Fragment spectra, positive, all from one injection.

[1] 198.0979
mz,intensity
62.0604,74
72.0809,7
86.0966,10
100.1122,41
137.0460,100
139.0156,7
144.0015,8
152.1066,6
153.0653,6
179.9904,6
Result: Best ion formula, uncertain: C6H16NO6+. Another ion of the same compound would help confirm this. Retention time: 25 s.

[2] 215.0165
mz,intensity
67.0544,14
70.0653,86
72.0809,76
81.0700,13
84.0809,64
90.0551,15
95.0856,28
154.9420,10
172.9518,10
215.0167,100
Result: No confident match or formula. Retention time: 25 s.

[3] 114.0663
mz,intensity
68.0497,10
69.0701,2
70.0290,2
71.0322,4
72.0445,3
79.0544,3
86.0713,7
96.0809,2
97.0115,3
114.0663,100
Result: Mass differences fit CO to 86.0713. Composition C4H8N3O+; not identified further. Retention time: 21 s.

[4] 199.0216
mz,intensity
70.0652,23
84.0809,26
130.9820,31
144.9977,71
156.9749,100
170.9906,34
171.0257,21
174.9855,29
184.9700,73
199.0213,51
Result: Mass differences fit CO to 171.0257, C2H4 to 170.9906, C3H6 to 156.9749. Retention time: 22 s.

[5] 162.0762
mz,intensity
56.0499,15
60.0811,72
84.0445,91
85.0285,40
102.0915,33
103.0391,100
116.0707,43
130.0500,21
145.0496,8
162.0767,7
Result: Mass differences fit CH4O to 130.0500, CH2O2 to 116.0707. Tentatively Glutamic acid gamma methyl ester, COC(=O)CCC(N)C(=O)O (C6H11NO4, [M+H]+). Class: Carboxylic acids and derivatives. Estimated probability 0.68. Retention time: 21 s.
Structure candidates for C6H11NO4 [M+H]+, most likely first: Glutamic acid gamma methyl ester, COC(=O)CCC(N)C(=O)O, p=0.68; methyl glutamate, COC(=O)C(N)CCC(=O)O, p=0.03; other, p=0.29

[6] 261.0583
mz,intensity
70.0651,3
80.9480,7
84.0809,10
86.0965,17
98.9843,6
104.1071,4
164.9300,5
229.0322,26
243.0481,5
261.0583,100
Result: Mass differences fit H2O to 243.0481, CH4O to 229.0322. Small ions: 70.0651 C4H8N+. Retention time: 23 s.

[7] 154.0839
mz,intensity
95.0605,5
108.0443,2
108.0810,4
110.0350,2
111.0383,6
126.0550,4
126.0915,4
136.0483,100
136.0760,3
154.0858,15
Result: Composition C6H13NNaO2+; not identified further. Another ion of the same compound would help confirm this. Retention time: 22 s.

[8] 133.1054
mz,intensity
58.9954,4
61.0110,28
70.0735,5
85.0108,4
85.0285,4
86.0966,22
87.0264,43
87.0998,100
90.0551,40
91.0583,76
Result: Mass differences fit C3H6 to 91.0583, CH2O2 to 87.0998. Composition C6H14NO2+; not identified further. The selected precursor is its M+1 isotope peak. Retention time: 23 s.

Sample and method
Sample origin: Mus musculus
Acquired on: Q Exactive
Study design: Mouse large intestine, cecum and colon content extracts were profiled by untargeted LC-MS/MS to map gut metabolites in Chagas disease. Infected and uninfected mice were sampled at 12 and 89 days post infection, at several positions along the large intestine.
Run details: time: 12 days post infection; method: reverse phase C8, positive ESI, Q Exactive Plus, ddMS2; health: healthy; setting: 2.5 cm from anus; material: large intestine tissue; treatment: uninfected control
Data set: Mice GIMap Large-Intestine Positive
